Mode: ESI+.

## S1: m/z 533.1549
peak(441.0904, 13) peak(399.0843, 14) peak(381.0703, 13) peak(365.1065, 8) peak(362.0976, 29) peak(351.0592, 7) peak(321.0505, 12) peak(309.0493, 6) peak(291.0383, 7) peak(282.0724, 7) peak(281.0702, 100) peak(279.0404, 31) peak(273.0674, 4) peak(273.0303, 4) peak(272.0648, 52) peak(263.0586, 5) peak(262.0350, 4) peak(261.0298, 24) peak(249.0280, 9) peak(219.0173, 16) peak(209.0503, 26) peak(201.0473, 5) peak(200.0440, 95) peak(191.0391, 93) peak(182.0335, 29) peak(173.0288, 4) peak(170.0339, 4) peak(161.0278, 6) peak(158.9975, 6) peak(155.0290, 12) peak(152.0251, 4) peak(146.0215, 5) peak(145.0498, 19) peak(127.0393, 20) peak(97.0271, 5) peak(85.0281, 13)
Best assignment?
Precursor loses C12H20O10 to 209.0503. Small ions: 145.0498 C6H9O4+, 127.0393 C6H7O3+, 85.0281 C4H5O2+. Formula: undetermined. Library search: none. RT = 20 s

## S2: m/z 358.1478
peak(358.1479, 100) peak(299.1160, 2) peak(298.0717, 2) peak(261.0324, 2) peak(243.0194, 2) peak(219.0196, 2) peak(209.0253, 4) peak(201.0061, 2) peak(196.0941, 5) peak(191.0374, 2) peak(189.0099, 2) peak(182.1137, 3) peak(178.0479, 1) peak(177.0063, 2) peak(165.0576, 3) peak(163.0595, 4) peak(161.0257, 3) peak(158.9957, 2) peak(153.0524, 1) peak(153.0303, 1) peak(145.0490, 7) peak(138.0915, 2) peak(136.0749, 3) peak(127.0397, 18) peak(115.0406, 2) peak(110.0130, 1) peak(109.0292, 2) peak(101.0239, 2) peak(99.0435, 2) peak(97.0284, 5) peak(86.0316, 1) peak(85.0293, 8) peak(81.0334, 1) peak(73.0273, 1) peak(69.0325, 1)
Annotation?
Precursor loses C6H10O5 to 196.0941. Small ions: 138.0915 C8H12NO+, 127.0397 C6H7O3+, 101.0239 C4H5O3+, 97.0284 C5H5O2+, 81.0334 C5H5O+. Formula: undetermined. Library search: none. RT = 23 s

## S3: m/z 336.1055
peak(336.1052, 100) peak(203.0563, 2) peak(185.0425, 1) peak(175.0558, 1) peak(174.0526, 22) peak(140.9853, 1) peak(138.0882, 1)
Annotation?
Precursor loses C6H10O5 to 174.0526. Assigned ions: 174.0526 C8H9NNaO2+, 138.0882 C6H13NNaO+. Ion formula probably C14H19NNaO7+. RT = 27 s.
Structure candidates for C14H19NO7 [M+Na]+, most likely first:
  Cc1ccc(NC(=O)OC2OC(CO)C(O)C(O)C2O)cc1: 0.22
  CC(=O)Nc1cccc(OC2OC(CO)C(O)C(O)C2O)c1: 0.17
  CC(=O)N(OC1OC(CO)C(O)C(O)C1O)c1ccccc1: 0.12
  CC(=O)Nc1ccccc1OC1OC(CO)C(O)C(O)C1O: 0.09
  other: 0.40

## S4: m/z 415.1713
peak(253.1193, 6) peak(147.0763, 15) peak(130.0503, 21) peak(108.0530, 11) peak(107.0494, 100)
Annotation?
Tentative formulas, best first: C18H27N2O9+ 0.73. Assuming C18H27N2O9+: fragment formulas: 253.1193 C12H17N2O4+, 147.0763 C5H11N2O3+, 130.0503 C5H8NO3+, 107.0494 C7H7O+. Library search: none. RT = 27 s

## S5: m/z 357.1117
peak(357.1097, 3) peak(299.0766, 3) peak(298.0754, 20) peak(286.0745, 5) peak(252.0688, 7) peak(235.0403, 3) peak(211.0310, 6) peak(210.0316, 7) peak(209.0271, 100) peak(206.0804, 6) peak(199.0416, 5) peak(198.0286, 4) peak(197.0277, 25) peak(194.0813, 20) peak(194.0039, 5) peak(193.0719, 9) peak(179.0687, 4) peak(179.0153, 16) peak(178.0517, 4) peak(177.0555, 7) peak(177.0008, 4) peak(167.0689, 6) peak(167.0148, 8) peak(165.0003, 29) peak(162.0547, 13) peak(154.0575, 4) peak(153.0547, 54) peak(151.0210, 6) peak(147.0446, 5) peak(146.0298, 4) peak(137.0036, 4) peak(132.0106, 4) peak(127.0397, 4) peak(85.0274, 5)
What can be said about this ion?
Fragments: 209.0271 C10H9O3S+, 165.0003 C8H5O2S+, 153.0547 C8H9O3+. C15H21N2O6S+; most likely C15H20N2O6S as [M+H]+. No structure assigned. RT = 30 s

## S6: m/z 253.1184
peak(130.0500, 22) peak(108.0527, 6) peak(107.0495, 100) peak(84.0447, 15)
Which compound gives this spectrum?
Peaks explained: 130.0500 C5H8NO3+, 107.0495 C7H7O+, 84.0447 C4H6NO+. [M+H]+ of C12H16N2O4; a weak lead is NC(CCC(=O)NCc1ccccc1O)C(=O)O or something close to it. Likely class: Carboxylic acids and derivatives. RT = 35 s.
Structure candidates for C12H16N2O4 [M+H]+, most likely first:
  NC(CCC(=O)NCc1ccc(O)cc1)C(=O)O: 0.30
  NC(CCC(=O)NCc1ccccc1O)C(=O)O: 0.07
  other: 0.63

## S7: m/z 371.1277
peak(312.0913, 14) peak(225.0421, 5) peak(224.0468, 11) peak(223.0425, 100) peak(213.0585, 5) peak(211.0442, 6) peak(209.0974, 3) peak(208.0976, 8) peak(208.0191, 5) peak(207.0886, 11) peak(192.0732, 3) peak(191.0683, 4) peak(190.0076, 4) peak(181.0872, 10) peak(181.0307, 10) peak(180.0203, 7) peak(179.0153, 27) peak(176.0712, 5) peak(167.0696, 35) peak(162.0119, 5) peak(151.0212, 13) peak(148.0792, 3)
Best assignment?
Fragment formulas: 312.0913 C14H18NO5S+, 223.0425 C11H11O3S+, 208.0976 C11H14NO3+, 179.0153 C9H7O2S+, 167.0696 C9H11O3+, 151.0212 C8H7OS+. C16H23N2O6S+; most likely C16H22N2O6S as [M+H]+. No structure assigned. RT = 58 s

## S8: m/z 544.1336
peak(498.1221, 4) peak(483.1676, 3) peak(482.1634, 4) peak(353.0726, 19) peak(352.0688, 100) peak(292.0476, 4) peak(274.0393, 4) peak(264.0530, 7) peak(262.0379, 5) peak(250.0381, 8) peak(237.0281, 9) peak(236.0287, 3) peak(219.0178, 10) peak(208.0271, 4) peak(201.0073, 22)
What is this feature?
Tentative formulas, best first: C19H30NO15S+ 0.69. Assuming C19H30NO15S+: peaks explained: 352.0688 C12H18NO9S+, 250.0381 C8H12NO6S+, 219.0178 C4H11O8S+, 201.0073 C4H9O7S+. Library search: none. RT = 62 s

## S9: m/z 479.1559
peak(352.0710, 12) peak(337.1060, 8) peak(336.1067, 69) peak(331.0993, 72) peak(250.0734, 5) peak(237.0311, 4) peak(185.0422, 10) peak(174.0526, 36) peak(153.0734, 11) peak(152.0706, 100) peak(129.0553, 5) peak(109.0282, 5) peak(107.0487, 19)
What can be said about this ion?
Small ions: 152.0706 C8H10NO2+. Formula: undetermined. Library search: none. RT = 62 s

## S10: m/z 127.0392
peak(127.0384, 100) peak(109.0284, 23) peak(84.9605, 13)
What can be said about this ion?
Precursor loses H2O to 109.0284. Ion formula probably C6H7O3+. Possibly formed in the source. RT = 66 s

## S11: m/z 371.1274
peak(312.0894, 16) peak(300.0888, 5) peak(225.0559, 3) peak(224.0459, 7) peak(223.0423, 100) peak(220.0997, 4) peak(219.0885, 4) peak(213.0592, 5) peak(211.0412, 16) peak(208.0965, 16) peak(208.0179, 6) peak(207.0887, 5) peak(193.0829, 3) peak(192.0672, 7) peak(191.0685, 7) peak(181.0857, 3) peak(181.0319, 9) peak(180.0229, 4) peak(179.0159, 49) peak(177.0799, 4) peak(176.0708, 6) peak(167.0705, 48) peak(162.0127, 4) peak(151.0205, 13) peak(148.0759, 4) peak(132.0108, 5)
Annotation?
Peaks explained: 312.0894 C14H18NO5S+, 223.0423 C11H11O3S+, 179.0159 C9H7O2S+, 167.0705 C9H11O3+. C16H23N2O6S+; most likely C16H22N2O6S as [M+H]+. No structure assigned. RT = 106 s

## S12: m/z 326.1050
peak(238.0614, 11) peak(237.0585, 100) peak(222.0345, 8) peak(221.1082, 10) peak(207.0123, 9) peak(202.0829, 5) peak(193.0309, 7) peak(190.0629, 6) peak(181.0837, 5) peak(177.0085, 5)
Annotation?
Ion formula probably C15H20NO5S+. RT = 162 s

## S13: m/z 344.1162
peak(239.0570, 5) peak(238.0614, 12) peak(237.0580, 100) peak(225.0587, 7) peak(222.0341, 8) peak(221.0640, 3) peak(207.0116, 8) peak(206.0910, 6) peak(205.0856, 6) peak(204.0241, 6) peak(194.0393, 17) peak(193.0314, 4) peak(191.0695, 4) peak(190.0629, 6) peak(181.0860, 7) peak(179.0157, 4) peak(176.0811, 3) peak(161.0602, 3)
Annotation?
Reads as calcium adduct ion (CaC17H22NO4+). RT = 163 s

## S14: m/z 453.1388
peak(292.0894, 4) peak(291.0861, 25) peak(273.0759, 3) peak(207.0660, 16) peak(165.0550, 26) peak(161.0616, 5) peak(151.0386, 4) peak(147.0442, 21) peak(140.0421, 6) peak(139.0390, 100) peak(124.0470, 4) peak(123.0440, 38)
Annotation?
Precursor loses C6H10O5 to 291.0861. Fragments: 165.0550 C9H9O3+, 139.0390 C7H7O3+, 123.0440 C7H7O2+. [M+H]+ of C21H24O11; a weak lead is Catechin 7-O-glucopyranoside, OCC1OC(Oc2cc(O)c3c(c2)OC(c2ccc(O)c(O)c2)C(O)C3)C(O)C(O)C1O or something close to it. RT = 168 s.
Structure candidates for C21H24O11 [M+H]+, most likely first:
  Catechin 7-O-glucopyranoside, OCC1OC(Oc2cc(O)c3c(c2)OC(c2ccc(O)c(O)c2)C(O)C3)C(O)C(O)C1O: 0.50
  Catechin-5-O-glucoside, OCC1OC(Oc2cc(O)cc3c2CC(O)C(c2ccc(O)c(O)c2)O3)C(O)C(O)C1O: 0.17
  Catechin 4'-O-glucopyranoside, OCC1OC(Oc2ccc(C3Oc4cc(O)cc(O)c4CC3O)cc2O)C(O)C(O)C1O: 0.07
  Catechin 3'-glucoside, OCC1OC(Oc2cc(C3Oc4cc(O)cc(O)c4CC3O)ccc2O)C(O)C(O)C1O: 0.05
  other: 0.21

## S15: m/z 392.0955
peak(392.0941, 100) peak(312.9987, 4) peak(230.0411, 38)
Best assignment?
The ion is C16H19NNaO9+. Another ion of the same compound would help confirm this. RT = 173 s

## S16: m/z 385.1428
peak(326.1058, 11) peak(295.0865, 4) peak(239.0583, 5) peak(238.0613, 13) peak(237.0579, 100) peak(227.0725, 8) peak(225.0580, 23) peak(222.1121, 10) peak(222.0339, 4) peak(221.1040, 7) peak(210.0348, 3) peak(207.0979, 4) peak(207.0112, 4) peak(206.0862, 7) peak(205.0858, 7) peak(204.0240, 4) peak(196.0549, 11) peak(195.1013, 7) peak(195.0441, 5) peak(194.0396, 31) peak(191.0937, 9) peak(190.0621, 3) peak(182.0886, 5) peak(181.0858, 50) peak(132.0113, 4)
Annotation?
Peaks explained: 237.0579 C12H13O3S+, 181.0858 C10H13O3+. Ion formula probably C17H25N2O6S+. RT = 188 s

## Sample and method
Source given for the study: food metagenome
Acquired on: maXis
Preparation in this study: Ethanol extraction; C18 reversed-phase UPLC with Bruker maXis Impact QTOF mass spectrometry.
This injection: material: food; extract: ethanol; method: C18 RP-UPLC, Bruker maXis Impact QTOF
Project: ONR - Human Diet - QTOF
